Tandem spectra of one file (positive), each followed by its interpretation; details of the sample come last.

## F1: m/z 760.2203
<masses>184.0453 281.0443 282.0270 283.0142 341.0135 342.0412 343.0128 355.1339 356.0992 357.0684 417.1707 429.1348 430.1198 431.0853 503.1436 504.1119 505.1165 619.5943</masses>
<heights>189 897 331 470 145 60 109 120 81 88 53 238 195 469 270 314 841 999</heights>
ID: Likely siloxane background ion. This scan alone may not settle the call. Elutes at 1390 s.

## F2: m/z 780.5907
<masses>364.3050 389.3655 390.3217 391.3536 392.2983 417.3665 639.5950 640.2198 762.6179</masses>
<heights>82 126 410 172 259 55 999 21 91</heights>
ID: Ion formula probably C45H83NO7P+. Elutes at 1374 s.

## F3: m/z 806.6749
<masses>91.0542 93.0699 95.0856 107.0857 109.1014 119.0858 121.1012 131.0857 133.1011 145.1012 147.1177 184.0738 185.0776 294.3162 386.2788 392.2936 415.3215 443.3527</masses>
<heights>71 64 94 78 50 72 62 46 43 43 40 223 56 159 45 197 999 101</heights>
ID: By mass alone: 121.1012 C9H13+, 119.0858 C9H11+, 109.1014 C8H13+, 107.0857 C8H11+, 95.0856 C7H11+, 93.0699 C7H9+, 91.0542 C7H7+. Formula: undetermined. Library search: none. Elutes at 1389 s.

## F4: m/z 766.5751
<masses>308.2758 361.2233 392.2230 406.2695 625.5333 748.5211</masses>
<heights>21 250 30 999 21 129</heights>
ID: Ion formula probably C44H81NO7P+. Elutes at 1372 s.

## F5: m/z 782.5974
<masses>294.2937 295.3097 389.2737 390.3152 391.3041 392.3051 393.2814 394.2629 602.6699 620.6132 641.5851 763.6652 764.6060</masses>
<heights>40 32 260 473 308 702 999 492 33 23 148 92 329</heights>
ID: Ion formula probably C45H83NO7P+. What was isolated is the M+2 isotope of that ion. Elutes at 1384 s.

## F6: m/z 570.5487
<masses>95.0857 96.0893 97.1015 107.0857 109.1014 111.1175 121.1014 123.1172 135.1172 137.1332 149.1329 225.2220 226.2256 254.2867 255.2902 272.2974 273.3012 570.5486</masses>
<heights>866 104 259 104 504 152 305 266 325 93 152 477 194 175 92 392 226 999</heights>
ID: By mass alone: 149.1329 C11H17+, 137.1332 C10H17+, 135.1172 C10H15+, 123.1172 C9H15+, 121.1014 C9H13+, 111.1175 C8H15+, 109.1014 C8H13+, 107.0857 C8H11+, 97.1015 C7H13+, 95.0857 C7H11+. Formula: undetermined. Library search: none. Elutes at 1385 s.

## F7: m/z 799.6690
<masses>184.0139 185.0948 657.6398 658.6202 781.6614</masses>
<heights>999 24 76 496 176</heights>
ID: Probably PE-Cer 44:2;O2, C46H91N2O6P, as [M+H]+. This scan alone may not settle the call. Elutes at 1387 s.
Peak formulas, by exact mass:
- m/z 781.6614 C46H90N2O5P+ (loss of H2O)

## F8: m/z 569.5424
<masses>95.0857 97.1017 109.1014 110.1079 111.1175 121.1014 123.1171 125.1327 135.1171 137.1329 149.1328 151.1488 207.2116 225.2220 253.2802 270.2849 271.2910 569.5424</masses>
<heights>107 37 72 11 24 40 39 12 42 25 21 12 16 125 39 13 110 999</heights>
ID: By mass alone: 151.1488 C11H19+, 149.1328 C11H17+, 137.1329 C10H17+, 135.1171 C10H15+, 125.1327 C9H17+, 123.1171 C9H15+, 121.1014 C9H13+, 111.1175 C8H15+, 109.1014 C8H13+, 97.1017 C7H13+, 95.0857 C7H11+. Formula: undetermined. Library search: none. Elutes at 1381 s.

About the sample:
Source: Homo sapiens
Mass spectrometer: LTQ Orbitrap Velos
Material: cells
Strain: HEK293T-ACE2
Treatment: mock infection
Study: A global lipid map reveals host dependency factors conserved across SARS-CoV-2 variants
